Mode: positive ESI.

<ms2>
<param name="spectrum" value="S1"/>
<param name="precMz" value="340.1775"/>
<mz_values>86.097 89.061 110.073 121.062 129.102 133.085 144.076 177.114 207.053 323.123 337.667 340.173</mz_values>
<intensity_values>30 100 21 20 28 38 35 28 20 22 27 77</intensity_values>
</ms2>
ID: Low-mass fragments fit 89.061 C4H9O2+, 86.097 C5H12N+. Eluted at 3.5 min.

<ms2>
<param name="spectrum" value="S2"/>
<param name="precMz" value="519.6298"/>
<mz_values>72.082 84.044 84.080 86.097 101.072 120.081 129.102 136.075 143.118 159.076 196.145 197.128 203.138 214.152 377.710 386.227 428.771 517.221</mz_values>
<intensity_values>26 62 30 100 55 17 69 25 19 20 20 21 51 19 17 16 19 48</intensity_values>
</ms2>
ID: Low-mass fragments fit 120.081 C8H10N+, 101.072 C4H9N2O+, 86.097 C5H12N+, 84.080 C5H10N+, 72.082 C4H10N+. Eluted at 3.2 min.

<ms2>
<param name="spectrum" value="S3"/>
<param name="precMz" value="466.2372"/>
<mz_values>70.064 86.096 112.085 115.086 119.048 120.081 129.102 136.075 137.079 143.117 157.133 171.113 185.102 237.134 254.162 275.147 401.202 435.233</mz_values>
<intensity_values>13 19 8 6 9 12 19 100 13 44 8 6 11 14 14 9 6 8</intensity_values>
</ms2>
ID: Low-mass fragments fit 120.081 C8H10N+, 115.086 C5H11N2O+, 86.096 C5H12N+, 70.064 C4H8N+. Eluted at 3.2 min.

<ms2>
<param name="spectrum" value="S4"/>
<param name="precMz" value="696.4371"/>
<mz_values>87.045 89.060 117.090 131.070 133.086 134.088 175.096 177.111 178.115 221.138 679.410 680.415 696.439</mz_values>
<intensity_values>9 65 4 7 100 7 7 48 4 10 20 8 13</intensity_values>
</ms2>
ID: [M+NH4]+ of C30H62O16, probably HO-PEG15-OH, OCCOCCOCCOCCOCCOCCOCCOCCOCCOCCOCCOCCOCCOCCOCCO. Likely class: Organooxygen compounds. (p = 0.75). Eluted at 3.6 min.
Structure candidates for C30H62O16 [M+NH4]+, most likely first: 75% HO-PEG15-OH, OCCOCCOCCOCCOCCOCCOCCOCCOCCOCCOCCOCCOCCOCCOCCO; 25% something else
Annotated peaks: 696.439 C30H66NO16+ (precursor); 679.410 C30H63O16+ (loss of NH3); 221.138 C10H21O5+; 177.111 C8H17O4+; 175.096 C8H15O4+; 131.070 C6H11O3+; 117.090 C6H13O2+; 89.060 C4H9O2+; 87.045 C4H7O2+

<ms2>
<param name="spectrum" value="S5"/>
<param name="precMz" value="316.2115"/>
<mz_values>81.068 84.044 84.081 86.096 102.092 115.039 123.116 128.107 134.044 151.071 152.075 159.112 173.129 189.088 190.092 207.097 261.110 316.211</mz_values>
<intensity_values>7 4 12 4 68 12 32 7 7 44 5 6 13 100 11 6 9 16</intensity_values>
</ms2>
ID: The ion is C16H30NO5+. This scan alone may not settle the call. Much of the strong signal is not assigned to this ion. Eluted at 2.4 min.

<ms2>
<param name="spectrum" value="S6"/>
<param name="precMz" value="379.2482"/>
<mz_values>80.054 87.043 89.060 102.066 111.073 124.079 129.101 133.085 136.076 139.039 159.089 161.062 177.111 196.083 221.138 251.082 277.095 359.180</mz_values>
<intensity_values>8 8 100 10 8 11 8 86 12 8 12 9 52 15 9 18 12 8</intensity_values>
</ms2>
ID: Tentative composition C22H35O5+. This scan alone may not settle the call. (p = 0.72). Eluted at 3.7 min.
Annotated peaks: 139.039 C7H7O3+; 87.043 C4H7O2+

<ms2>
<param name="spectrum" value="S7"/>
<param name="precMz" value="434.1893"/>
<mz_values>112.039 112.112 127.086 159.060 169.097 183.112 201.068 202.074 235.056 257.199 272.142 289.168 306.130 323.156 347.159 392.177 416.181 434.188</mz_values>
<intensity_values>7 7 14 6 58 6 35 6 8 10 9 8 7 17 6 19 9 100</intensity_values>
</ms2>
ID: C17H32N5O4S2+; most likely C17H31N5O4S2 as [M+H]+. No structure assigned. Likely class: Carboxylic acids and derivatives. (p = 0.84). Eluted at 0.4 min.
Annotated peaks: 434.188 C17H32N5O4S2+ (precursor); 416.181 C17H30N5O3S2+ (loss of H2O); 392.177 C15H30N5O3S2+ (loss of C2H2O); 347.159 C14H27N4O2S2+ (loss of C3H5NO2); 323.156 C12H27N4O2S2+ (loss of C5H5NO2); 272.142 C12H22N3O2S+ (loss of C5H10N2O2S); 183.112 C9H15N2O2+; 169.097 C8H13N2O2+; 127.086 C6H11N2O+; 112.112 C7H14N+; 112.039 C5H6NO2+

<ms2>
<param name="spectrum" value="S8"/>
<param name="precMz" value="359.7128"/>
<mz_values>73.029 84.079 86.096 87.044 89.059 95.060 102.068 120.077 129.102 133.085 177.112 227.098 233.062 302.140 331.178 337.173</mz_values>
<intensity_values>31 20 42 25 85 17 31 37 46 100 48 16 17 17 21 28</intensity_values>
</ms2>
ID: Low-mass fragments fit 89.059 C4H9O2+, 87.044 C4H7O2+, 86.096 C5H12N+, 84.079 C5H10N+, 73.029 C3H5O2+. Eluted at 3.6 min.

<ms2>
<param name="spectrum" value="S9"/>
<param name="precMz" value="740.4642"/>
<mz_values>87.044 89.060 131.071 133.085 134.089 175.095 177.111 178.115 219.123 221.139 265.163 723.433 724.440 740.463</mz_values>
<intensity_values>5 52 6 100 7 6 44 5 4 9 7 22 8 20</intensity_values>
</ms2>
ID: Tentatively HO-PEG16-OH, OCCOCCOCCOCCOCCOCCOCCOCCOCCOCCOCCOCCOCCOCCOCCOCCO (C32H66O17, [M+NH4]+). Likely class: Organooxygen compounds. (p = 0.68). Eluted at 3.7 min.
Structure candidates for C32H66O17 [M+NH4]+, most likely first: 68% HO-PEG16-OH, OCCOCCOCCOCCOCCOCCOCCOCCOCCOCCOCCOCCOCCOCCOCCOCCO; 32% something else
Annotated peaks: 740.463 C32H70NO17+ (precursor); 723.433 C32H67O17+ (loss of NH3); 265.163 C12H25O6+; 221.139 C10H21O5+; 219.123 C10H19O5+; 177.111 C8H17O4+; 175.095 C8H15O4+; 131.071 C6H11O3+; 89.060 C4H9O2+; 87.044 C4H7O2+

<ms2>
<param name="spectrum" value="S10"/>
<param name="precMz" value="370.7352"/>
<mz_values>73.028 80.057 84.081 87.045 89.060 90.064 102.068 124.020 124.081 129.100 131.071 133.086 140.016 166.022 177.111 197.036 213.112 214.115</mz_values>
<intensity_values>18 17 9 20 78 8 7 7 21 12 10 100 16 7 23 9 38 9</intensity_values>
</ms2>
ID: Low-mass fragments fit 89.060 C4H9O2+, 87.045 C4H7O2+, 84.081 C5H10N+, 73.028 C3H5O2+. Eluted at 3.7 min.

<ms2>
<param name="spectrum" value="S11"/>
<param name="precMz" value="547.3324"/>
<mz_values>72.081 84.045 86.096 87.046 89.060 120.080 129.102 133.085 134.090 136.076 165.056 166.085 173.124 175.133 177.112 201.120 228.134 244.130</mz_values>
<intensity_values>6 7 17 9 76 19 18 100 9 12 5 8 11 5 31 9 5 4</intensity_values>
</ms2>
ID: Low-mass fragments fit 89.060 C4H9O2+, 86.096 C5H12N+, 84.045 C4H6NO+, 72.081 C4H10N+. Eluted at 3.4 min.

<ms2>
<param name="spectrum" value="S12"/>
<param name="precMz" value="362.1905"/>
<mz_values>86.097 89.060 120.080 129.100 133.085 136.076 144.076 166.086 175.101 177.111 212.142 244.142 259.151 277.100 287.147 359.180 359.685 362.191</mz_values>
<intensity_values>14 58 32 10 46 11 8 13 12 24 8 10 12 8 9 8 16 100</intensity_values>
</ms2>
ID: Low-mass fragments fit 89.060 C4H9O2+, 86.097 C5H12N+. Eluted at 3.6 min.

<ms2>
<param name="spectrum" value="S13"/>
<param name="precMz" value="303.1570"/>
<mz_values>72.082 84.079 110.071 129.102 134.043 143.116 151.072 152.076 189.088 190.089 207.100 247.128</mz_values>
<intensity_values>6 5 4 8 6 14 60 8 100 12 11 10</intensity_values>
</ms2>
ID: C14H19N6O2+; most likely C14H18N6O2 as [M+H]+. No structure assigned. Likely class: Nucleoside and nucleotide analogues. (p = 0.78). Eluted at 2.4 min.
Annotated peaks: 247.128 C11H15N6O+ (loss of C3H4O); 207.100 C8H11N6O+ (loss of C6H8O); 189.088 C8H9N6+ (loss of C6H10O2); 129.102 C6H13N2O+ (loss of C8H6N4O); 110.071 C5H8N3+ (loss of C9H11N3O2); 72.082 C4H10N+

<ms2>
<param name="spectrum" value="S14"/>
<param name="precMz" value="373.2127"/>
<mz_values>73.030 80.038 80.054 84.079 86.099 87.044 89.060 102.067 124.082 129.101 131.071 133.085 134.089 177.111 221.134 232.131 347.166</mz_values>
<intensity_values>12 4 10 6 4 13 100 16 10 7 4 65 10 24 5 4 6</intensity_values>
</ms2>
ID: Reads as magnesium adduct ion (MgC17H35NO4S+). (p = 0.54). Eluted at 3.6 min.

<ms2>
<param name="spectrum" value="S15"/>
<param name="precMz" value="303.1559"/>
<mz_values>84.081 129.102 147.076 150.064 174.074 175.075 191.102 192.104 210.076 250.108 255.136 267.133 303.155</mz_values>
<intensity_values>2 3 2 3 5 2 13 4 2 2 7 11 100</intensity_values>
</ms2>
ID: C14H19N6O2+; most likely C14H18N6O2 as [M+H]+. No structure assigned. This scan alone may not settle the call. (p = 0.85). Eluted at 0.7 min.
Structure candidates for C14H18N6O2 [M+H]+, most likely first: 25% Nc1nc(NC2CC2)c2ncn(C=C3CC3(CO)CO)c2n1; 4% C=CCNc1nc(N)nc2c1ncn2C=C1CC1(CO)CO; 71% something else
Annotated peaks: 303.155 C14H19N6O2+ (precursor); 267.133 C14H15N6+ (loss of 2 H2O); 255.136 C13H15N6+ (loss of CH4O2); 250.108 C14H12N5+ (loss of 2 H2O + NH3); 210.076 C11H8N5+ (loss of C3H11NO2); 191.102 C8H11N6+ (loss of C6H8O2); 129.102 C6H13N2O+ (loss of C8H6N4O); 84.081 C5H10N+

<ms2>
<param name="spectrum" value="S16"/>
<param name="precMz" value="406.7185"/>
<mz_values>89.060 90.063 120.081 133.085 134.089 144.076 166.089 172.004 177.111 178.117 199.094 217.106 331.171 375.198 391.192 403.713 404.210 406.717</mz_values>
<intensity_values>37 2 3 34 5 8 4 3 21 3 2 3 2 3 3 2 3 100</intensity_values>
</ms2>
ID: Low-mass fragments fit 120.081 C8H10N+, 89.060 C4H9O2+. Eluted at 3.7 min.

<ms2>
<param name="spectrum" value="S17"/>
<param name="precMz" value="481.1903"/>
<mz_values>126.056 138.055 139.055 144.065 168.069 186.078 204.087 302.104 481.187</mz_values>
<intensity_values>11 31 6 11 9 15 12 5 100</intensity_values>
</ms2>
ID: The ion is C18H34NaO13+. This scan alone may not settle the call. Eluted at 0.6 min.

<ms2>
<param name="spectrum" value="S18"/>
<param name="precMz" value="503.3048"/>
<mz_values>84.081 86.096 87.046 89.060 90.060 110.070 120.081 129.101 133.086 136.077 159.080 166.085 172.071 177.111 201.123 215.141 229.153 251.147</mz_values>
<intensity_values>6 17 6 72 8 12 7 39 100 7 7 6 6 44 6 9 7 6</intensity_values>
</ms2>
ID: Low-mass fragments fit 120.081 C8H10N+, 89.060 C4H9O2+, 86.096 C5H12N+, 84.081 C5H10N+. Eluted at 3.2 min.

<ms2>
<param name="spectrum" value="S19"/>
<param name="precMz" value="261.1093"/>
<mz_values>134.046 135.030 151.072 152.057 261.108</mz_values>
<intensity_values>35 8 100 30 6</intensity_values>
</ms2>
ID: C11H13N6O2+; most likely C11H12N6O2 as [M+H]+. No structure assigned. (p = 0.78). Eluted at 0.9 min.
Structure candidates for C11H12N6O2 [M+H]+, most likely first: 19% Nc1nc(N)c2ncn(C3C=CC(C(=O)O)C3)c2n1 (in silico); 81% something else
Annotated peaks: 261.108 C11H13N6O2+ (precursor); 152.057 C5H6N5O+ (loss of C6H7NO); 135.030 C5H3N4O+ (loss of C6H10N2O); 134.046 C5H4N5+ (loss of C6H9NO2)

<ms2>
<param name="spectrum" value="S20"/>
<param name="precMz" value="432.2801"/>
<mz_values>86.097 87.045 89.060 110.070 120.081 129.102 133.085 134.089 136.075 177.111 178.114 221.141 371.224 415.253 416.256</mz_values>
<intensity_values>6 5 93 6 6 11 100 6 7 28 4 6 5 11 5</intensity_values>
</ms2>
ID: [M+NH4]+ of C18H38O10, probably Nonaethylene glycol, OCCOCCOCCOCCOCCOCCOCCOCCOCCO. Likely class: Organooxygen compounds. (p = 0.85). Eluted at 3.0 min.
Structure candidates for C18H38O10 [M+NH4]+, most likely first: 85% Nonaethylene glycol, OCCOCCOCCOCCOCCOCCOCCOCCOCCO; 15% something else
Annotated peaks: 415.253 C18H39O10+ (loss of NH3); 371.224 C16H35O9+ (loss of C2H7NO); 177.111 C8H17O4+; 89.060 C4H9O2+; 87.045 C4H7O2+

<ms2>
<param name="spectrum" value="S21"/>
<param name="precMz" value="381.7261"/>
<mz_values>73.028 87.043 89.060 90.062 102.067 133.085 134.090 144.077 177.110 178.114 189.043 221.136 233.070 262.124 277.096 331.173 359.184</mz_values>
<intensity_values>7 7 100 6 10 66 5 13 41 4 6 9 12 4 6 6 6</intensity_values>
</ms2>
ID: Low-mass fragments fit 89.060 C4H9O2+, 87.043 C4H7O2+, 73.028 C3H5O2+. Eluted at 3.6 min.

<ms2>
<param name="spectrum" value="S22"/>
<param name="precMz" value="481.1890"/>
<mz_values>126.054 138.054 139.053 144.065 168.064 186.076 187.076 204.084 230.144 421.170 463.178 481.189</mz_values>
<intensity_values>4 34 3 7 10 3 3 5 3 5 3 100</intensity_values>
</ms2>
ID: The ion is C18H34NaO13+. This scan alone may not settle the call. Eluted at 0.5 min.

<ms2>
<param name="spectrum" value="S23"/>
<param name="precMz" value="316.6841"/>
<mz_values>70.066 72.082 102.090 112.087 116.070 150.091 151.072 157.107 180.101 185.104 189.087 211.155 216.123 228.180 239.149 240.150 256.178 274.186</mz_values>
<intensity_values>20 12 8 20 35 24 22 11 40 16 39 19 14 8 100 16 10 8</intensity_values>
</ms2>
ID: Low-mass fragments fit 116.070 C5H10NO2+, 72.082 C4H10N+, 70.066 C4H8N+. Eluted at 2.5 min.

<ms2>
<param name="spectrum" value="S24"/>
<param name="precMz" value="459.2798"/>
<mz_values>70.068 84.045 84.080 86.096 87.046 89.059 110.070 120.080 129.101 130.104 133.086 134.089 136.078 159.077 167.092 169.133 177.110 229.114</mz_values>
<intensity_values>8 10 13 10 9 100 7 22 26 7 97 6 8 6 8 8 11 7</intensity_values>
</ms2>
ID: Low-mass fragments fit 89.059 C4H9O2+, 86.096 C5H12N+, 84.080 C5H10N+, 84.045 C4H6NO+. Eluted at 3.1 min.

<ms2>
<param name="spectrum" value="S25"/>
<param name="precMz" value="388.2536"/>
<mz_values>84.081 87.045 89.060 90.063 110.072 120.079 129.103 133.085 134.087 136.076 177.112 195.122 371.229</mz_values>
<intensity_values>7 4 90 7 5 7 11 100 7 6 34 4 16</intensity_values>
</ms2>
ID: [M+NH4]+ of C16H34O9, probably Octaethylene glycol, OCCOCCOCCOCCOCCOCCOCCOCCO. Likely class: Organooxygen compounds. (p = 0.87). Eluted at 2.8 min.
Structure candidates for C16H34O9 [M+NH4]+, most likely first: 87% Octaethylene glycol, OCCOCCOCCOCCOCCOCCOCCOCCO; 13% something else
Annotated peaks: 371.229 C16H35O9+ (loss of NH3); 195.122 C8H19O5+ (loss of C8H19NO4); 177.112 C8H17O4+; 89.060 C4H9O2+; 87.045 C4H7O2+

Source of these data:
Organism or sample type: Homo sapiens
Mass spectrometer: maXis
Preparation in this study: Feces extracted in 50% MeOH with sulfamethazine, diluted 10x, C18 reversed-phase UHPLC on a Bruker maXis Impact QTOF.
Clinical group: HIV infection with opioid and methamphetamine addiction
Method: C18 RP-UHPLC, Bruker maXis Impact
Treatment: with buffer
Extract: 50% methanol
Material: feces
Dataset: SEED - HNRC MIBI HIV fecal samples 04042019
